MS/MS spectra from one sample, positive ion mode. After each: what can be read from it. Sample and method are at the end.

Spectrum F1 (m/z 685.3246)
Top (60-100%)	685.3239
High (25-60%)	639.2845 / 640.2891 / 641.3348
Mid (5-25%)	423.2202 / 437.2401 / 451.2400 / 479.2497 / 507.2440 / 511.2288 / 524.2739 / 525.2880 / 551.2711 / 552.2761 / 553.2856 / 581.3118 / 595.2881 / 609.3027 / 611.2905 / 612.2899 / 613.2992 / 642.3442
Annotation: Losses from the precursor: CO2 to 641.3348, C2H6O to 639.2845, C5H8O4 to 553.2856. No confident formula. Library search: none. RT 11.2 min.

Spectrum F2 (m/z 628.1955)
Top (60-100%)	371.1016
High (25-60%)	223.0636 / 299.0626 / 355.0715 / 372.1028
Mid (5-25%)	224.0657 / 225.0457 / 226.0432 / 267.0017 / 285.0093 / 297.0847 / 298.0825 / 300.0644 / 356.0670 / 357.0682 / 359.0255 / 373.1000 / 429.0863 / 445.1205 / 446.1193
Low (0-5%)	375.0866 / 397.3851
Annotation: Reads as siloxane background ion. Confidence 0.95. RT 11.2 min.

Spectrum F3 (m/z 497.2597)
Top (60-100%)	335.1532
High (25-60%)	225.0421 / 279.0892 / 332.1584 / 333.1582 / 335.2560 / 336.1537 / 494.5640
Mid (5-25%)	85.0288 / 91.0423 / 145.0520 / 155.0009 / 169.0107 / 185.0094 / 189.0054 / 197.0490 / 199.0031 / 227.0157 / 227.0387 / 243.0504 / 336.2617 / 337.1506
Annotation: Low-mass fragments fit 85.0288 C4H5O2+. No confident formula. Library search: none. RT 11.2 min.

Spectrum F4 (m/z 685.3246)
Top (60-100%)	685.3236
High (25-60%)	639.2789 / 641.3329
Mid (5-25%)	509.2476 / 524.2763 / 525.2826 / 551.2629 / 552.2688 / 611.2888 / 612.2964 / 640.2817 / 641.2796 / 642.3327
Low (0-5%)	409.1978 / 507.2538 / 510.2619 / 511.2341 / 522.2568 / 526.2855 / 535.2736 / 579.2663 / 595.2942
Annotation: Losses from the precursor: CO2 to 641.3329, C2H6O to 639.2789. No confident formula. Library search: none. RT 11.3 min.

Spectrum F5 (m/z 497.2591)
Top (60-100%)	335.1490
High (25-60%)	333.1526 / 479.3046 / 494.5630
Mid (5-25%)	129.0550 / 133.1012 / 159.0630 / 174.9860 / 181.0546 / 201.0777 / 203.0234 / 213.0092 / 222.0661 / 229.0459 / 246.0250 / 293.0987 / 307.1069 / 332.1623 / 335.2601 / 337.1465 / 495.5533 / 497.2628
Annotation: Low-mass fragments fit 133.1012 C10H13+. No confident formula. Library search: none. RT 11.3 min.

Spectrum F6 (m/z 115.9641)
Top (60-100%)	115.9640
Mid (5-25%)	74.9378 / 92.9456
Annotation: Reads as inorganic or metal-containing ion. This scan alone may not settle the call. Confidence 0.73. RT 11.3 min.

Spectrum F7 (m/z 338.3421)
Top (60-100%)	338.3411 [precursor]
Mid (5-25%)	111.1154 [C8H15+] / 321.3157 [C22H41O+ (loss of NH3)]
Low (0-5%)	83.0841 [C6H11+] / 85.1000 [C6H13+] / 93.0701 [C7H9+] / 97.1003 [C7H13+] / 109.1020 [C8H13+] / 114.0895 / 121.1007 [C9H13+] / 128.1057 [C7H14NO+] / 135.1160 [C10H15+] / 139.1134 / 142.1205 / 163.1489 [C12H19+ (loss of C10H25NO)] / 177.1667 / 226.2180 [C14H28NO+ (loss of C8H16)] / 254.2573 / 268.2625 [C17H34NO+ (loss of C5H10)] / 303.3033 [C22H39+ (loss of H2O + NH3)] / 304.3131 / 322.3215
Annotation: Tentatively the lipid FA 22:1 amide (C22H43NO, [M+H]+). Confidence 0.51. RT 11.4 min.

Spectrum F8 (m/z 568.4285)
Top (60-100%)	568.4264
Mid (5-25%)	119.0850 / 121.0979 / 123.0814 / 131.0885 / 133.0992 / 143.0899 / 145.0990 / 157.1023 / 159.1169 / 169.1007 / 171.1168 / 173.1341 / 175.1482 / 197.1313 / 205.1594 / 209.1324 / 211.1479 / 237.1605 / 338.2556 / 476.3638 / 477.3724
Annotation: Low-mass fragments fit 171.1168 C13H15+, 159.1169 C12H15+, 123.0814 C8H11O+. No confident formula. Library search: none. RT 11.4 min.

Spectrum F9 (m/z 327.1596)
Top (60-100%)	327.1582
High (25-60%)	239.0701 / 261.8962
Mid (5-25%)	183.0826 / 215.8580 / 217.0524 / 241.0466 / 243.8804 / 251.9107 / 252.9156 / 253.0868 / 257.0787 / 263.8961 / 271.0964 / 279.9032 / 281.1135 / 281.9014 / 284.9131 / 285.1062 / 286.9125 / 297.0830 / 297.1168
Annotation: Ion formula C20H23O4+; adduct and structure open. RT 11.4 min.

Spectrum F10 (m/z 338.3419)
Top (60-100%)	338.3414 [precursor]
Mid (5-25%)	321.3136 [C22H41O+ (loss of NH3)]
Low (0-5%)	81.0699 [C6H9+] / 83.0853 [C6H11+] / 95.0843 [C7H11+] / 97.1018 [C7H13+] / 99.0813 [C6H11O+] / 100.0745 [C5H10NO+] / 111.0817 [C7H11O+] / 123.1182 / 125.0970 [C8H13O+] / 125.1303 / 135.1182 / 139.1110 [C9H15O+ (loss of C13H29N)] / 142.1213 [C8H16NO+ (loss of C14H28)] / 212.1968 / 226.2166 [C14H28NO+ (loss of C8H16)] / 240.2389 / 254.2780 / 268.2650 [C17H34NO+ (loss of C5H10)] / 303.3017 [C22H39+ (loss of H2O + NH3)] / 304.3103
Annotation: C22H44NO+; most likely C22H43NO as [M+H]+. No structure assigned. Confidence 0.97. RT 11.4 min.

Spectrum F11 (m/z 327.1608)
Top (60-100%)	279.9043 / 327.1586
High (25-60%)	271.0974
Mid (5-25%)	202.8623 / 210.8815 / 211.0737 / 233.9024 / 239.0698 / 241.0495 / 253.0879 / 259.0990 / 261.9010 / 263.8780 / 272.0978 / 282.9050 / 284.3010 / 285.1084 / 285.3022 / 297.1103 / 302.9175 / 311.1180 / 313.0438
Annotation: Ion formula C20H23O4+; adduct and structure open. This scan alone may not settle the call. RT 11.4 min.

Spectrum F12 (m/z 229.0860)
Top (60-100%)	229.0861 [precursor]
Mid (5-25%)	175.0378 [C10H7O3+ (loss of C4H6)] / 187.0375 [C11H7O3+ (loss of C3H6)] / 214.0605
Low (0-5%)	119.9716 / 130.0775 / 131.0477 [C9H7O+ (loss of C5H6O2)] / 146.9532 / 147.0424 / 158.0713 / 159.0459 / 166.0759 / 167.0835 / 173.0582 [C11H9O2+ (loss of C3H4O)] / 173.0934 / 182.9810 / 185.0574 / 186.9825 / 187.0717 / 189.0569 / 213.0530 [C13H9O3+ (loss of CH4)] / 215.0654
Annotation: Ion formula C14H13O3+; adduct and structure open. This scan alone may not settle the call. Confidence 0.92. RT 11.4 min.
Possible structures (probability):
- Marmesin, CC(C)(O)C1Cc2cc3ccc(=O)oc3cc2O1 as [M+H-H2O]+, p=0.14
- Aegelinol, CC1(C)Oc2cc3oc(=O)ccc3cc2CC1O as [M+H-H2O]+, p=0.03
- 2-prop-1-en-2-yl-2,3-dihydrofuro[2,3-g]chromen-6-one, C=C(C)C1Cc2cc3oc(=O)ccc3cc2O1 as [M+H]+, p=0.03
- other, p=0.80

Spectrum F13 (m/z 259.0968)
Top (60-100%)	259.0953 [precursor]
Mid (5-25%)	189.0548 [C11H9O3+ (loss of C4H6O)] / 205.0525 / 217.0511 [C12H9O4+ (loss of C3H6)] / 227.0697 [C14H11O3+ (loss of CH4O)] / 229.0480 [C13H9O4+ (loss of C2H6)] / 243.0634 [C14H11O4+ (loss of CH4)]
Low (0-5%)	145.0397 / 161.0578 / 181.0542 / 198.0644 / 200.0454 / 201.0490 / 203.0753 / 213.0559 [C13H9O3+ (loss of C2H6O)] / 213.0992 / 215.0715 [C13H11O3+ (loss of C2H4O)] / 216.8898 / 217.0881 / 226.1154 / 231.0590 / 244.0667
Annotation: Ion formula C15H15O4+; adduct and structure open. This scan alone may not settle the call. Confidence 0.97. RT 11.4 min.

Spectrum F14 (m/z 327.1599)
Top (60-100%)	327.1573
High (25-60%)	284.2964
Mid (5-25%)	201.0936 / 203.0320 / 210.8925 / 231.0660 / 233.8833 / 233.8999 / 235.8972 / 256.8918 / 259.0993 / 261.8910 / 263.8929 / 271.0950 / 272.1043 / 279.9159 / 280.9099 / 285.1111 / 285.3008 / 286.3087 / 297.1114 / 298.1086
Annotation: Tentative composition C20H23O4+. RT 11.4 min.

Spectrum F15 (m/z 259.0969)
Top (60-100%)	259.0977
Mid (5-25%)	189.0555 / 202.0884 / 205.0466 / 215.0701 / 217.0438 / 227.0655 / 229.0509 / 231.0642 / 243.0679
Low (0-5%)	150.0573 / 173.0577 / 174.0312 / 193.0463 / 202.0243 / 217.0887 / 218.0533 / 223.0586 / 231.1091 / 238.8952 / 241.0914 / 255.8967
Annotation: Ion formula C15H15O4+; adduct and structure open. RT 11.5 min.

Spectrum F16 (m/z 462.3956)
Top (60-100%)	444.3841 [C29H50NO2+ (loss of H2O)] / 462.3951 [precursor]
High (25-60%)	445.3897
Mid (5-25%)	109.1055 / 121.0969 / 136.0790 / 137.0628 / 139.0755 [C8H11O2+] / 154.0845 / 155.0926 / 166.0518 / 180.1035 / 310.8652 / 416.3925 / 417.3862 / 427.3552 [C29H47O2+ (loss of H2O + NH3)] / 444.3251
Low (0-5%)	178.9809 / 193.1249 / 199.1139 / 223.0644 / 389.3326
Annotation: Tentative composition C29H52NO3+. Confidence 0.78. RT 11.5 min.

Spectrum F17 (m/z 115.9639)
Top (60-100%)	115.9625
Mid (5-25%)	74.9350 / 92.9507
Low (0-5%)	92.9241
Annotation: Reads as inorganic or metal-containing ion. This scan alone may not settle the call. Confidence 0.78. RT 11.5 min.

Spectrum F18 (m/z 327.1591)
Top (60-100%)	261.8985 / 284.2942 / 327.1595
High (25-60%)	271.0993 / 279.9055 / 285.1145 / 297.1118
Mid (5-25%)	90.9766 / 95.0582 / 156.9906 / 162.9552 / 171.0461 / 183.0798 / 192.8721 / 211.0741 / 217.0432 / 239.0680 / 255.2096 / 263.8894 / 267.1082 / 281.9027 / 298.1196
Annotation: Tentative composition C20H23O4+. Much of the strong signal is not assigned to this ion. RT 11.5 min.

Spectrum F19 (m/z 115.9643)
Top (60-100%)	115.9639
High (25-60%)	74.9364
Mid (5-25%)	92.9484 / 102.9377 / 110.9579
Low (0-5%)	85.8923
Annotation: Reads as inorganic or metal-containing ion. Confidence 0.80. RT 11.5 min.

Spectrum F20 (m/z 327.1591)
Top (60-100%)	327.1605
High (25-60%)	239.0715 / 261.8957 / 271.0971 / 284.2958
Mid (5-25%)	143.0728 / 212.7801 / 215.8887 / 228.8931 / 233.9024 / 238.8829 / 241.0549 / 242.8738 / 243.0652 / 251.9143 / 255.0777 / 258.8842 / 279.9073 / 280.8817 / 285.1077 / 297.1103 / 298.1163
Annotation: Tentative composition C20H23O4+. This scan alone may not settle the call. RT 11.5 min.

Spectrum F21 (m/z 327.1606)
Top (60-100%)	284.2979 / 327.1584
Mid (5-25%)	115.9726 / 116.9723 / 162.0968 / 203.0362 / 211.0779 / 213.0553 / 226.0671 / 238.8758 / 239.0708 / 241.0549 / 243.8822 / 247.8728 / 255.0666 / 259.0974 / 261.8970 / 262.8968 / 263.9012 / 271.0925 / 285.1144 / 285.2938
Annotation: Tentative composition C20H23O4+. This scan alone may not settle the call. Much of the strong signal is not assigned to this ion. RT 11.5 min.

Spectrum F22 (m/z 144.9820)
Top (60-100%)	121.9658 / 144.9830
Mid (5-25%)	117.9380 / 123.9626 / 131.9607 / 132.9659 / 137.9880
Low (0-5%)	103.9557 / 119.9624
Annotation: Reads as inorganic or metal-containing ion. Confidence 0.80. RT 11.7 min.

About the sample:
Species: Citrus sinensis
Instrument: maXis 4G
Preparation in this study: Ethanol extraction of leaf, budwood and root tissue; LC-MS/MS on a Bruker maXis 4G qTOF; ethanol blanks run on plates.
Genotype: rootstock Swingle
Health: Sick
Disease rating: 4
Strain: Valencia scion
Extract: ethanol
Setting: orchard grove
Material: Leaf
Dataset: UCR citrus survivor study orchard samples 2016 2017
